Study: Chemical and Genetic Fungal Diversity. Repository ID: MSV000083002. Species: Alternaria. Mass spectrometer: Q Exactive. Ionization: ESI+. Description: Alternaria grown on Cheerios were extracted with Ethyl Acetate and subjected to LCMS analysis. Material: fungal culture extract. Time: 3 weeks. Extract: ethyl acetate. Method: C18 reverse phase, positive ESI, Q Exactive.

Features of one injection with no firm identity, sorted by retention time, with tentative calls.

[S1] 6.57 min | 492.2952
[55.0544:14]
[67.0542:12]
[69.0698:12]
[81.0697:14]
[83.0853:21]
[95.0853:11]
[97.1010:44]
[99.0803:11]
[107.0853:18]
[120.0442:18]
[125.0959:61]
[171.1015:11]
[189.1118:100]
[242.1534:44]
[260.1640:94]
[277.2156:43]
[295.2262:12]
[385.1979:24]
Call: Ranked ion formulas (unconfirmed): C27H42NO7+ (95% of fragment height). Under C27H42NO7+: fragment formulas: 295.2262 C18H31O3+, 277.2156 C18H29O2+, 260.1640 C16H22NO2+, 242.1534 C16H20NO+, 189.1118 C9H17O4+, 171.1015 C9H15O3+, 125.0959 C8H13O+, 120.0442 C7H6NO+, 107.0853 C8H11+, 99.0803 C6H11O+, 97.1010 C7H13+, 95.0853 C7H11+, 83.0853 C6H11+, 81.0697 C6H9+, 69.0698 C5H9+, 67.0542 C5H7+, 55.0544 C4H7+. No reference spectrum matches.

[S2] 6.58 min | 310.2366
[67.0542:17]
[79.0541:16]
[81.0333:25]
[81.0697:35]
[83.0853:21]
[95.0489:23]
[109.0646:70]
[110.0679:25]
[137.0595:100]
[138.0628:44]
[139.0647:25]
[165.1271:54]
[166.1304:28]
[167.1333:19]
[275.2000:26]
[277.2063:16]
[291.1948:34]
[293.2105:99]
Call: Likely formula C18H28O3 ([M+NH4]+, ion C18H32NO3+). Confidence 0.87.
Peak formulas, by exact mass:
293.2105 C18H29O3+ (NH3 lost)
275.2000 C18H27O2+ (H2O + NH3 lost)
165.1271 C11H17O+ (C7H15NO2 lost)
137.0595 C8H9O2+ (C10H23NO lost)
109.0646 C7H9O+
95.0489 C6H7O+
83.0853 C6H11+
81.0697 C6H9+
81.0333 C5H5O+
79.0541 C6H7+
67.0542 C5H7+

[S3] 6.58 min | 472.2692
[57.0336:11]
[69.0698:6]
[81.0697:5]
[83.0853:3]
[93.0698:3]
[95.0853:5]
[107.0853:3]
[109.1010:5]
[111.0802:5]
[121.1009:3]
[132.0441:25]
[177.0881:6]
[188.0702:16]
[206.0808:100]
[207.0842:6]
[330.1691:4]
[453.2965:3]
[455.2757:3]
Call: Ion formula probably C27H38NO6+. A better scan would help confirm this. Confidence 0.60.
Peak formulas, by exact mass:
330.1691 C19H24NO4+ (C8H14O2 lost)
206.0808 C11H12NO3+
188.0702 C11H10NO2+
132.0441 C8H6NO+
111.0802 C7H11O+
109.1010 C8H13+
95.0853 C7H11+
81.0697 C6H9+
69.0698 C5H9+
57.0336 C3H5O+

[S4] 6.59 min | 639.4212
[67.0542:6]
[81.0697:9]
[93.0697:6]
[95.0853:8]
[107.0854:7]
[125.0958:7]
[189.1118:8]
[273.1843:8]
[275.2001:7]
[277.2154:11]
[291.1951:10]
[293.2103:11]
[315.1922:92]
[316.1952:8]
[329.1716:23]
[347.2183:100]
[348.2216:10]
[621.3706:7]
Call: Likely formula C37H60O7 ([M+Na]+, ion C37H60NaO7+). Confidence 0.77.
Peak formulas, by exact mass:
347.2183 C19H32NaO4+
329.1716 C18H26NaO4+
315.1922 C18H28NaO3+
293.2103 C18H29O3+
291.1951 C18H27O3+
277.2154 C18H29O2+
275.2001 C18H27O2+
273.1843 C18H25O2+
189.1118 C9H17O4+
125.0958 C8H13O+
107.0854 C8H11+
95.0853 C7H11+
93.0697 C7H9+
81.0697 C6H9+
67.0542 C5H7+

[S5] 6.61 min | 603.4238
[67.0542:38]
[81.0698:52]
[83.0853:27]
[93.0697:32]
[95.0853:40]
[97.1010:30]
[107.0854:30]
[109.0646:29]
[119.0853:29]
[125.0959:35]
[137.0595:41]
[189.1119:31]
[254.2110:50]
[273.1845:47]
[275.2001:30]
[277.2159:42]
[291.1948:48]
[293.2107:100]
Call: Ion formula probably C36H59O7+. This ion alone may not settle the call. Confidence 0.63.
Peak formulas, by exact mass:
293.2107 C18H29O3+
291.1948 C18H27O3+
277.2159 C18H29O2+
275.2001 C18H27O2+
273.1845 C18H25O2+
189.1119 C9H17O4+
137.0595 C8H9O2+
125.0959 C8H13O+
119.0853 C9H11+
109.0646 C7H9O+
107.0854 C8H11+
97.1010 C7H13+
95.0853 C7H11+
93.0697 C7H9+
83.0853 C6H11+
81.0698 C6H9+
67.0542 C5H7+

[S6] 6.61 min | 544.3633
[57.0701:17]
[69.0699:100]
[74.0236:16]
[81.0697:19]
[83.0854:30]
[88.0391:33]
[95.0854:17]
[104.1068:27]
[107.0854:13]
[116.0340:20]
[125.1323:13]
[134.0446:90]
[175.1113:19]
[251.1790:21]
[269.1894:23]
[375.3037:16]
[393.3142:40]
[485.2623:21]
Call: Ion formula probably C32H50NO6+. This ion alone may not settle the call. Confidence 0.67.
Peak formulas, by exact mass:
393.3142 C28H41O+ (C4H9NO5 lost)
375.3037 C28H39+ (C4H11NO6 lost)
269.1894 C19H25O+
251.1790 C19H23+
175.1113 C12H15O+
134.0446 C4H8NO4+
125.1323 C9H17+
116.0340 C4H6NO3+
107.0854 C8H11+
104.1068 C5H14NO+
95.0854 C7H11+
88.0391 C3H6NO2+
83.0854 C6H11+
81.0697 C6H9+
74.0236 C2H4NO2+
69.0699 C5H9+
57.0701 C4H9+

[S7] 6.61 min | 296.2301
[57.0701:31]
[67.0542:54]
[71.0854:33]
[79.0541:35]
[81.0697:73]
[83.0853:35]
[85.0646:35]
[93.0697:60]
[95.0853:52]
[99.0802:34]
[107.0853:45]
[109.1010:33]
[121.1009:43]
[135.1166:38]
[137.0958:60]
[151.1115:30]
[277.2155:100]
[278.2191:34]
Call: Ion formula probably C18H31O3+. What was isolated is the M+1 isotope of that ion. Confidence 0.63.

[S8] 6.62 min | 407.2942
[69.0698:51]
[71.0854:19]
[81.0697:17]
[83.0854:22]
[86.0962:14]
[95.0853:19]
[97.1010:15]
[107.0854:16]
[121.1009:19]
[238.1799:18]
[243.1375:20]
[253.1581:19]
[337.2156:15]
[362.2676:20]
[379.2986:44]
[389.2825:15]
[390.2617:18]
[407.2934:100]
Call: Mass differences fit CO to 379.2986. Fragments with one fitting formula: 107.0854 C8H11+, 97.1010 C7H13+, 95.0853 C7H11+, 86.0962 C5H12N+, 83.0854 C6H11+, 81.0697 C6H9+, 71.0854 C5H11+, 69.0698 C5H9+. Often a marker: 86.0962 (leucine or isoleucine immonium); isomers are possible. No confident formula. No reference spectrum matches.

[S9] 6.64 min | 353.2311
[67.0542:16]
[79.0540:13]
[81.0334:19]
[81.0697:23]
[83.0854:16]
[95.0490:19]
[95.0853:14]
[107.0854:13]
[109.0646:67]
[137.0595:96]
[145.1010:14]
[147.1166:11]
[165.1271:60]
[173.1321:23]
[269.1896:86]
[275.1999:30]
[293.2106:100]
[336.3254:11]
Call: Likely formula C20H32O5 ([M+H]+, ion C20H33O5+). Confidence 0.83.
Peak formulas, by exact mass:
293.2106 C18H29O3+ (C2H4O2 lost)
275.1999 C18H27O2+ (C2H6O3 lost)
269.1896 C19H25O+ (CH8O4 lost)
173.1321 C13H17+ (C7H16O5 lost)
165.1271 C11H17O+ (C9H16O4 lost)
147.1166 C11H15+
145.1010 C11H13+
137.0595 C8H9O2+
109.0646 C7H9O+
107.0854 C8H11+
95.0853 C7H11+
95.0490 C6H7O+
83.0854 C6H11+
81.0697 C6H9+
81.0334 C5H5O+
79.0540 C6H7+
67.0542 C5H7+

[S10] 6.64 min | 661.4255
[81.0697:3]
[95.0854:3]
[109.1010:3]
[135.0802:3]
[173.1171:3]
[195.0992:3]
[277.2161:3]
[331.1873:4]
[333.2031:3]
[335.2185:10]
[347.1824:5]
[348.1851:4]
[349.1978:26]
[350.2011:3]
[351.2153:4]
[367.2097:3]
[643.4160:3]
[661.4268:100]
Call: Mass differences fit H2O to 643.4160. Fragments with one fitting formula: 173.1171 C9H17O3+, 135.0802 C9H11O+, 109.1010 C8H13+, 95.0854 C7H11+, 81.0697 C6H9+. Ranked ion formulas (unconfirmed): C36H62NaO9+ (100% of fragment height). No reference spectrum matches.

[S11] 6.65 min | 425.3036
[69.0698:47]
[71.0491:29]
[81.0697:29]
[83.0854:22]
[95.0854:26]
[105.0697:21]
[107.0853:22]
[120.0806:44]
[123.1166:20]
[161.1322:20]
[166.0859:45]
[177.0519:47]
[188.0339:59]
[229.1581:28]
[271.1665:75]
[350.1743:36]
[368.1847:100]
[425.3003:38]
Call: Fragments with one fitting formula: 161.1322 C12H17+, 123.1166 C9H15+, 120.0806 C8H10N+, 107.0853 C8H11+, 105.0697 C8H9+, 95.0854 C7H11+, 83.0854 C6H11+, 81.0697 C6H9+, 71.0491 C4H7O+, 69.0698 C5H9+. Often a marker: 120.0806 (phenylalanine immonium); isomers are possible. No confident formula. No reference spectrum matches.

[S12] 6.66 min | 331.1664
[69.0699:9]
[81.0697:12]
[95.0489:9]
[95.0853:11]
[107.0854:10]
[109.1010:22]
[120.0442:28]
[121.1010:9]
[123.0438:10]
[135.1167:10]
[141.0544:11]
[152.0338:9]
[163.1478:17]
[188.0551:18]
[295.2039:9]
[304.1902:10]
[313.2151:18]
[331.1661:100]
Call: Ion formula probably C18H28KO3+. This ion alone may not settle the call. Confidence 0.73.
Peak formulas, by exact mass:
331.1661 C18H28KO3+ (precursor)
163.1478 C12H19+ (C6H9KO3 lost)
141.0544 C7H9O3+ (C11H19K lost)
135.1167 C10H15+ (C8H13KO3 lost)
123.0438 C7H7O2+
109.1010 C8H13+
107.0854 C8H11+
95.0853 C7H11+
95.0489 C6H7O+
81.0697 C6H9+
69.0699 C5H9+

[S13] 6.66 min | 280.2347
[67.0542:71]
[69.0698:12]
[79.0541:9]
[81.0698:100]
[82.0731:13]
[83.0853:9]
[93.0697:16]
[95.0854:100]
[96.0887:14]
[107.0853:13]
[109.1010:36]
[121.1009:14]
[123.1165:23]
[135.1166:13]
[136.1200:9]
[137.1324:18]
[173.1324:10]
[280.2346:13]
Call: Composition C18H31O2+; not identified further. Likely class: Fatty Acyls. What was isolated is the M+1 isotope of that ion. Confidence 0.98.

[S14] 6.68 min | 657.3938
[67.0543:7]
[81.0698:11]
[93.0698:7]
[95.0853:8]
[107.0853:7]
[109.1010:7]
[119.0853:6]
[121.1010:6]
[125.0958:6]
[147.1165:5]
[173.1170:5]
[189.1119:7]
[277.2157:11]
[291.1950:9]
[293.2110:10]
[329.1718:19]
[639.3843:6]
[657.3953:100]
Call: Mass differences fit H2O to 639.3843. Fragments with one fitting formula: 173.1170 C9H17O3+, 147.1165 C11H15+, 125.0958 C8H13O+, 119.0853 C9H11+, 109.1010 C8H13+, 107.0853 C8H11+, 95.0853 C7H11+, 93.0698 C7H9+, 81.0698 C6H9+, 67.0543 C5H7+. Ranked ion formulas (unconfirmed): C31H62O12P+ (100% of fragment height). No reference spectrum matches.

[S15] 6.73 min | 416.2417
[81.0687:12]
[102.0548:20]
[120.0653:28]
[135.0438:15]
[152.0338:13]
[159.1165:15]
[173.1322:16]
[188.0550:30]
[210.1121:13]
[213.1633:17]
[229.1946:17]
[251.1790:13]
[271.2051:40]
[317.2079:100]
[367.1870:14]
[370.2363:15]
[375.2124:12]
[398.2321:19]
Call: Likely formula C24H33NO5 ([M+H]+, ion C24H34NO5+). A better scan would help confirm this. Confidence 0.75.
Peak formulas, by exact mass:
398.2321 C24H32NO4+ (H2O lost)
370.2363 C23H32NO3+ (CH2O2 lost)
271.2051 C19H27O+ (C5H7NO4 lost)
251.1790 C19H23+ (C5H11NO5 lost)
229.1946 C17H25+ (C7H9NO5 lost)
213.1633 C16H21+
210.1121 C11H16NO3+
188.0550 C7H10NO5+
173.1322 C13H17+
159.1165 C12H15+
152.0338 C7H6NO3+
135.0438 C8H7O2+
120.0653 C4H10NO3+
102.0548 C4H8NO2+
81.0687 C6H9+
